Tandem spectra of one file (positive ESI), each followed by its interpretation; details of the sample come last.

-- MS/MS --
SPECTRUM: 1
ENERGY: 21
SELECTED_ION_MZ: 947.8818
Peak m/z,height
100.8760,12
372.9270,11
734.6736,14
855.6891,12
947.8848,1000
Ion formula probably C60H116NO6+. What was isolated is the M+1 isotope of that ion. Retention 12.7 min.

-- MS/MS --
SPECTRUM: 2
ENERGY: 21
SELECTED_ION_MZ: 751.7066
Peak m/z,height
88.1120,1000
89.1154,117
Ranked ion formulas (unconfirmed): C50H91N2O2+ 0.12. The spectrum may be mixed. Retention 13.3 min.

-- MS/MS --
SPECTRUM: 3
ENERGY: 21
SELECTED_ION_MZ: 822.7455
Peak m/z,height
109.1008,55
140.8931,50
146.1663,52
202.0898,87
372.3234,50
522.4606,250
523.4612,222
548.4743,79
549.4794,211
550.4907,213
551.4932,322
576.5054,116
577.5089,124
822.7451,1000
Ion formula probably C51H98NO6+. What was isolated is the M+2 isotope of that ion. Retention 11.4 min.

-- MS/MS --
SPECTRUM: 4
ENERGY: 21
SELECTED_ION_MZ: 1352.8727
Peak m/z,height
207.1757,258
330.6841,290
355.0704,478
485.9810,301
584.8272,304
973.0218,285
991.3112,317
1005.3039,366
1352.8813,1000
Reads as siloxane background ion. A better scan would help confirm this. Estimated probability 0.93. Retention 14.4 min.

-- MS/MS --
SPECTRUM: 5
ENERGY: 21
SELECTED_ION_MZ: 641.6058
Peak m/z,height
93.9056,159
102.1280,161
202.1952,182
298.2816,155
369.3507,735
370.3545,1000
Ion formula C43H78NO2+; adduct and structure open. What was isolated is the M+1 isotope of that ion. Retention 11.8 min.

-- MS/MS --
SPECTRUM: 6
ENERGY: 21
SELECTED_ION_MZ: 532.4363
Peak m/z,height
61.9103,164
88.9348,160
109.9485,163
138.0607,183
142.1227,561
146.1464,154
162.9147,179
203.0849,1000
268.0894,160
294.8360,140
Ranked ion formulas (unconfirmed): C33H58NO4+ 0.48. Retention 11.0 min.

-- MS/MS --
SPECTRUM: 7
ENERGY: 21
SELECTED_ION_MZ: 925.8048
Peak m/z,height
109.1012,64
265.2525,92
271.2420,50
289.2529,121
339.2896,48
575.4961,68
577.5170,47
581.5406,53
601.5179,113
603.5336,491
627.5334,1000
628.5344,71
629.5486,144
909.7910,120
Ion formula probably C59H106NO6+. Retention 12.2 min.

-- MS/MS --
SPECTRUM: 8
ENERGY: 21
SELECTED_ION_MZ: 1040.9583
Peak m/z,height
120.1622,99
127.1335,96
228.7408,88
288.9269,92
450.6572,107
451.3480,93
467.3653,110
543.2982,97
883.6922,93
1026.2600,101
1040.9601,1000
Ion formula probably C67H126NO6+. Retention 12.9 min.

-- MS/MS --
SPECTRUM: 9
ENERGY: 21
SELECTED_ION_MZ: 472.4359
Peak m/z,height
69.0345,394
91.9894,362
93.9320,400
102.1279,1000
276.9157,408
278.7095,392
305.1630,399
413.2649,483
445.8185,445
Ion formula probably C28H58NO4+. Much of the strong signal is not assigned to this ion. Retention 14.0 min.

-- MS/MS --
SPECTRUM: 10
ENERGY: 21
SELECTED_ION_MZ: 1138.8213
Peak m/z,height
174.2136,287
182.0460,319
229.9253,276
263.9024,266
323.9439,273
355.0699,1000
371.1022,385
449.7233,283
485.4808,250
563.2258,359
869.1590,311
Reads as siloxane background ion. A better scan would help confirm this. Estimated probability 0.93. Retention 11.2 min.

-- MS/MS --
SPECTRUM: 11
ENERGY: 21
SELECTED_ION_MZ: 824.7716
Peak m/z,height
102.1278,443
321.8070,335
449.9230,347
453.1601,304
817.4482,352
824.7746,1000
Ion formula probably C51H102NO6+. Retention 11.3 min.

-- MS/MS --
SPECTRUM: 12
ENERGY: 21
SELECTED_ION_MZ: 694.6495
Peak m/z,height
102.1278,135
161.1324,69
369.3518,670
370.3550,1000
Ion formula C47H84NO2+; adduct and structure open. Much of the strong signal is not assigned to this ion. Retention 12.4 min.

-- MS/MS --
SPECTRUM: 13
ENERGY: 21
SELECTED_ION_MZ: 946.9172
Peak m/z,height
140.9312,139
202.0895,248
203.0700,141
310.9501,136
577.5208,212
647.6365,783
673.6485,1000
Ion formula probably C61H120NO5+. Retention 14.0 min.

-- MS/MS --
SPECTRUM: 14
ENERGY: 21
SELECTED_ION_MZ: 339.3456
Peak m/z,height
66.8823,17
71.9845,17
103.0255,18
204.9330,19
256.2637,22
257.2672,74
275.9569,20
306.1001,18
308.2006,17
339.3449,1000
Ion formula C22H44NO+; adduct and structure open. What was isolated is the M+1 isotope of that ion. Retention 11.0 min.

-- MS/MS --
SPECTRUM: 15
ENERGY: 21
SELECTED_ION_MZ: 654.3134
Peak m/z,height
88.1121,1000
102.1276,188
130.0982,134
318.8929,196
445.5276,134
No confident match or formula. Retention 15.9 min.

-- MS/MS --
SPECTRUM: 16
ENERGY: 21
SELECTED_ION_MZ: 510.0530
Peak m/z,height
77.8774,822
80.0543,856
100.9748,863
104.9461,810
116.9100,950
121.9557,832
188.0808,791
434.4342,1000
Reads as inorganic or metal-containing ion. Estimated probability 0.65. Retention 17.4 min.

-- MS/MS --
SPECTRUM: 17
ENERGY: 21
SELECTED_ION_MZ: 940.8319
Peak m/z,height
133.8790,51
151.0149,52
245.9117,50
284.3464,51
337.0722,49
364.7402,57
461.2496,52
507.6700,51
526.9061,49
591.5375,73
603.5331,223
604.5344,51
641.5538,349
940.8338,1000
Ion formula probably C60H110NO6+. Retention 12.5 min.

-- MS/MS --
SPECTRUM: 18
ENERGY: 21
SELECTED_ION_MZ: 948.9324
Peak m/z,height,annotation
297.1682,246,
675.6652,1000,C45H87O3+
797.1321,236,
Ion formula probably C61H122NO5+. Retention 14.4 min.

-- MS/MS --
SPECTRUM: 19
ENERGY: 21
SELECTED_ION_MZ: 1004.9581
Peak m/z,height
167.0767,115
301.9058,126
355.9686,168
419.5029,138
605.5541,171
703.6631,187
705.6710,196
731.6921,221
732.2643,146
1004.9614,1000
Likely formula C64H122O6 ([M+NH4]+, ion C64H126NO6+). Retention 14.4 min.

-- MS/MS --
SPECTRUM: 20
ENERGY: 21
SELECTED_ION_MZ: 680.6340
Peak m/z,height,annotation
88.1120,750,
112.0569,84,
112.8414,92,
240.1814,100,
369.3512,1000,C27H45+
Ion formula probably C46H82NO2+. Estimated probability 0.82. Retention 12.2 min.

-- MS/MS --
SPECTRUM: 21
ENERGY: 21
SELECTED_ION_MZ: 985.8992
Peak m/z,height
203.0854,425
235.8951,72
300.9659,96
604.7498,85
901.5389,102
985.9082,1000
Ion formula probably C63H118NO6+. Retention 12.5 min.

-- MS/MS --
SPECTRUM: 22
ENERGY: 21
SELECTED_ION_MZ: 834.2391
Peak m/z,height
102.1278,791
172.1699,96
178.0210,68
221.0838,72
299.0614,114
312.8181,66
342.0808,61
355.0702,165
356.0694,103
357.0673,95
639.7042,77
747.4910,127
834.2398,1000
No confident match or formula. The spectrum may be mixed. Retention 13.4 min.

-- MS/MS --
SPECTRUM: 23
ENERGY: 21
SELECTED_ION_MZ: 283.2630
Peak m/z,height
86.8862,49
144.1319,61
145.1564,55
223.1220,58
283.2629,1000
Ion formula probably C18H35O2+. Retention 11.1 min.

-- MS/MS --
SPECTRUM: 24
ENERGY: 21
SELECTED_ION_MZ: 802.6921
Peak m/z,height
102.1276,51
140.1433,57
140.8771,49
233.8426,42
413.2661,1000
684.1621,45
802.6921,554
No annotation. Retention 14.1 min.

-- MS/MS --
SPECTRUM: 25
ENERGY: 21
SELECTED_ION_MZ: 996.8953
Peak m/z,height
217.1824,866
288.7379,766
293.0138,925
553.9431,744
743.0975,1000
Ion formula probably C64H118NO6+. Much of the strong signal is not assigned to this ion. Retention 16.3 min.

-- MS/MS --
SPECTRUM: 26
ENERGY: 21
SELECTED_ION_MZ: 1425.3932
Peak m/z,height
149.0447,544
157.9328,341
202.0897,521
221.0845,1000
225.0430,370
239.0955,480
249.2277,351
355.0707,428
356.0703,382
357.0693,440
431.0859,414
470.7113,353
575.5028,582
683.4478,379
Reads as siloxane background ion. A better scan would help confirm this. Estimated probability 0.93. Retention 11.3 min.

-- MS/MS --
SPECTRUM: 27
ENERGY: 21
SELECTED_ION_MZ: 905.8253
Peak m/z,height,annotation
265.2525,25,C18H33O+
266.2551,25,
355.0703,41,
603.5341,61,C39H71O4+
604.5377,288,
605.5406,603,
606.4850,39,
606.5441,458,C38H72NO4+
905.8365,1000,precursor
Ion formula probably C56H109N2O6+. Another ion of the same compound would help confirm this. Estimated probability 0.55. Retention 12.4 min.

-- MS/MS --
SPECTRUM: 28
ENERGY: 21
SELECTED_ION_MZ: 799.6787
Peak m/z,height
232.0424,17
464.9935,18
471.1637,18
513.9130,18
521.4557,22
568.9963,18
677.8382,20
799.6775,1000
Ion formula probably C49H92NaO6+. Another ion of the same compound would help confirm this. Retention 11.4 min.

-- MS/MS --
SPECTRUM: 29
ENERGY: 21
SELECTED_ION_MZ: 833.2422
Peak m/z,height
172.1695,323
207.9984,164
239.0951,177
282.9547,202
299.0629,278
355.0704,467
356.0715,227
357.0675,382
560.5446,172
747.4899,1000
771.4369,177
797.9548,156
Reads as siloxane background ion. A better scan would help confirm this. Estimated probability 0.93. Retention 10.9 min.

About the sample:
Species: Homo sapiens; human cytomegalovirus
MS platform: Thermo Orbitrap Exploris 240
Preparation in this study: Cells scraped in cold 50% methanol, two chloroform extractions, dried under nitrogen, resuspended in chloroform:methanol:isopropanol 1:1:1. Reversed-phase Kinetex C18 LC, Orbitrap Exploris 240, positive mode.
Material: cultured primary fibroblast cells
Method: positive mode, reversed phase C18
Dose: 100 ug/mL
Treatment: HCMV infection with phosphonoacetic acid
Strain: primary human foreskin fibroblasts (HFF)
Time: 72 hours post infection
Study: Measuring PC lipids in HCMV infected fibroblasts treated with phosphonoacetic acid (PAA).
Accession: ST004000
